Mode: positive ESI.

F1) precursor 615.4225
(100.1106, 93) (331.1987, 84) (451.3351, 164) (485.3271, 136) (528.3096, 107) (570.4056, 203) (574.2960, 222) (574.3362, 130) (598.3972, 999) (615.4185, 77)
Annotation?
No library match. No confident formula. Precursor loses NH3 to 598.3972, CH3NO to 570.4056. Fragments with one fitting formula: 100.1106 C6H14N+. tR 374 s.

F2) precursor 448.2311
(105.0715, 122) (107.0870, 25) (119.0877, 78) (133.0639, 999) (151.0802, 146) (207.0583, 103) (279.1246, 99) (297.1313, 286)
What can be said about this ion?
Ion C24H34NO7+, likely [M+NH4]+ of C24H30O7; structure open. Estimated probability 0.88. tR 375 s.
Peak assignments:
  133.0639 C9H9O+
  279.1246 C15H19O5+
  297.1313 C15H21O6+

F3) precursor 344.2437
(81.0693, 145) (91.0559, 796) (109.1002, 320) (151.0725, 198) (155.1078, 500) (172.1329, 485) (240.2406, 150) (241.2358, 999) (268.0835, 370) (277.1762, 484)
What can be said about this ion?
Tentative composition C18H34NO5+. A better scan would help confirm this. tR 377 s.

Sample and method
Source given for the study: unidentified soil organisms
Instrument: TripleTOF 5600
Method: positive mode, TripleTOF 5600
Material: soil
Dataset: Nitrogen deposition soil samples
Keywords: untargeted soil metabolomics
Accession: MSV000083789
